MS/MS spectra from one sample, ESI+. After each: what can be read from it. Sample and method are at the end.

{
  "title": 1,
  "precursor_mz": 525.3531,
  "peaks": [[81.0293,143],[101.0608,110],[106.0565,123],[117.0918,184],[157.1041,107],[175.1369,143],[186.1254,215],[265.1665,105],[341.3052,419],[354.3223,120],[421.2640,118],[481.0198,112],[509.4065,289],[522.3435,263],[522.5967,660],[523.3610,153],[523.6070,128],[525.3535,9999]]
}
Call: Small ions: 117.0918 C6H13O2+, 101.0608 C5H9O2+. Retention 6.6 min.

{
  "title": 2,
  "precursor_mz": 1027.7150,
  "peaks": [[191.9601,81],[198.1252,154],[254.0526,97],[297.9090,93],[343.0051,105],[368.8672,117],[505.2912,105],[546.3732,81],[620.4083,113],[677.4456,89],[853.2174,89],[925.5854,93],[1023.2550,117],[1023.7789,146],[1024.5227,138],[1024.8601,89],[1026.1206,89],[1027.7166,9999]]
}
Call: Ion formula probably C51H104NaO18+. Another ion of the same compound would help confirm this. Retention 6.6 min.

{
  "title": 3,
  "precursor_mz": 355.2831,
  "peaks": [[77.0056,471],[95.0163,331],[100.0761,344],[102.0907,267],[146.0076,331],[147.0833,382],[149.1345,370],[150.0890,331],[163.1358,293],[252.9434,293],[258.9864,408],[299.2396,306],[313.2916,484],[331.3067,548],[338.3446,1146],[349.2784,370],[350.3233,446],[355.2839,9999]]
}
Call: Ion formula C21H39O4+; adduct and structure open. This scan alone may not settle the call. Retention 6.6 min.

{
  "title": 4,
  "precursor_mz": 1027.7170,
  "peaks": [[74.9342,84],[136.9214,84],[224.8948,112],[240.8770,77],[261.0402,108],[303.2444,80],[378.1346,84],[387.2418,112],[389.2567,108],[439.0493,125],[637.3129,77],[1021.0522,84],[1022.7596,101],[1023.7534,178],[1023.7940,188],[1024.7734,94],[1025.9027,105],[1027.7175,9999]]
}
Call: Ion formula probably C51H104NaO18+. Another ion of the same compound would help confirm this. Retention 6.6 min.

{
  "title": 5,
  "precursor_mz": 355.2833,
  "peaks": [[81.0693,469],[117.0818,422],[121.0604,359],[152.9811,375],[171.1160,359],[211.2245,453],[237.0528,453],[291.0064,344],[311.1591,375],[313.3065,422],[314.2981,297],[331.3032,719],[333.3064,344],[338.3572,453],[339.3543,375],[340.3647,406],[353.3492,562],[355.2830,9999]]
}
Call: Ion formula C21H39O4+; adduct and structure open. This scan alone may not settle the call. Retention 6.7 min.

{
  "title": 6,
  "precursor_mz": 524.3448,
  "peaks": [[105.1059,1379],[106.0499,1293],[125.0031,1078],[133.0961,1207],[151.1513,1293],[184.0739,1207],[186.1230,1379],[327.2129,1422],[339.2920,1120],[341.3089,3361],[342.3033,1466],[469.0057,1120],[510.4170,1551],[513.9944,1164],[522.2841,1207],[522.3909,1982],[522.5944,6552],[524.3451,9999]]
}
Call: Small ions: 133.0961 C5H13N2O2+, 106.0499 C3H8NO3+. Retention 6.7 min.

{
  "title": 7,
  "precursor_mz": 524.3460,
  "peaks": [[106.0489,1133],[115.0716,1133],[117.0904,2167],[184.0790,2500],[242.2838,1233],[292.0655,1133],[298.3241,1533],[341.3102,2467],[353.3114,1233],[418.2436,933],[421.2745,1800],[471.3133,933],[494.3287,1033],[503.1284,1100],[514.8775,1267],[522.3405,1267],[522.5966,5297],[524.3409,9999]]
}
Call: Small ions: 106.0489 C3H8NO3+. Retention 6.8 min.

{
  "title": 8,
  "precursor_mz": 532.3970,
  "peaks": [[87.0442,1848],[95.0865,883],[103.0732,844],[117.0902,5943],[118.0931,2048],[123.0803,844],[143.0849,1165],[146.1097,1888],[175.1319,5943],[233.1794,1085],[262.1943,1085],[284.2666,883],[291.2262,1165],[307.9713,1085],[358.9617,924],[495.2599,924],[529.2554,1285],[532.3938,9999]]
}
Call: Small ions: 95.0865 C7H11+, 87.0442 C4H7O2+. Retention 6.8 min.

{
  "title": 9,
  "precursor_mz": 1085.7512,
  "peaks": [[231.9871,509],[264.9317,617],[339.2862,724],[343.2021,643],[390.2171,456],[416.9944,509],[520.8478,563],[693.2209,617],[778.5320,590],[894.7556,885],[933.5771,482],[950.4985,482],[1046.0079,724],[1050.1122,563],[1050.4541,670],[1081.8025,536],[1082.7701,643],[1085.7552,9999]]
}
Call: Ion formula probably C54H110NaO19+. Another ion of the same compound would help confirm this. Retention 6.8 min.

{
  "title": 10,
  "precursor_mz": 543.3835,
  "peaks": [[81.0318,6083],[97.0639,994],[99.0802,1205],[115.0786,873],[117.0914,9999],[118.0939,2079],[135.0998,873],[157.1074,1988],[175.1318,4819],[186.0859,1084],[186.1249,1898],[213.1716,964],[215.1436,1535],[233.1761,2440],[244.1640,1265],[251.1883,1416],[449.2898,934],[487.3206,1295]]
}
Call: Mass differences fit C4H8 to 487.3206. Retention 6.8 min.

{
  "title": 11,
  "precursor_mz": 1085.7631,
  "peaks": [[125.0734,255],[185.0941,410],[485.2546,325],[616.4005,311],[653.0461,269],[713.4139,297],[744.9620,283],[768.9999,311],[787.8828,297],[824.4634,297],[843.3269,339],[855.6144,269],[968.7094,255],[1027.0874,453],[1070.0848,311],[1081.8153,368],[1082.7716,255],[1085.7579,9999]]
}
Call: Ion formula probably C54H110NaO19+. Another ion of the same compound would help confirm this. Retention 6.8 min.

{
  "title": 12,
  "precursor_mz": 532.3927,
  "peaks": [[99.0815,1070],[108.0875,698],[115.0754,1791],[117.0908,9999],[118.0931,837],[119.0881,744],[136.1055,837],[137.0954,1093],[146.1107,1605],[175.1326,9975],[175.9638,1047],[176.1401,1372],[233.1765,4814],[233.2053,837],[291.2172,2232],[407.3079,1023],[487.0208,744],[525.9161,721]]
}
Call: Small ions: 99.0815 C6H11O+. Retention 6.8 min.

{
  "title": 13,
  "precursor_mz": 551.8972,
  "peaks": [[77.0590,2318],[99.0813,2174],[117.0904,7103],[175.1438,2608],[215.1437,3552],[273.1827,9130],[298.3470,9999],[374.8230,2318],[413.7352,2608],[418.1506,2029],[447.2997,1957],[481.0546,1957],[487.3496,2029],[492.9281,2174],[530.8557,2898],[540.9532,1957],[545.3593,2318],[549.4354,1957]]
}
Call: Small ions: 99.0813 C6H11O+, 77.0590 C3H9O2+. Retention 6.8 min.

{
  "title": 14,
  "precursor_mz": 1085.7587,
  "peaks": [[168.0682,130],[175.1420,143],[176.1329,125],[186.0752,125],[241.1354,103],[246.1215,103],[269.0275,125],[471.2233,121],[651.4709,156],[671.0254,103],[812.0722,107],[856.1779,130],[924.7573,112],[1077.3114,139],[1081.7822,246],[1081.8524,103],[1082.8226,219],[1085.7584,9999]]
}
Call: Ion formula probably C54H110NaO19+. Another ion of the same compound would help confirm this. Retention 6.8 min.

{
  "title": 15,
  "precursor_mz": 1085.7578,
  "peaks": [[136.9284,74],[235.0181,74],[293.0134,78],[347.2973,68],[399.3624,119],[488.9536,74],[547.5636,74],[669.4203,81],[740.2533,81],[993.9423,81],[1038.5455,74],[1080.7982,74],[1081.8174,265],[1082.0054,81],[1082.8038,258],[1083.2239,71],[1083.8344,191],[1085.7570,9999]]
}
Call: Ion formula C54H110NaO19+; adduct and structure open. Another ion of the same compound would help confirm this. Retention 6.9 min.

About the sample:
Acquired on: impact
Run type: blank
Method: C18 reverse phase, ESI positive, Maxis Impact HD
Project: Malawi Legume Study
Repository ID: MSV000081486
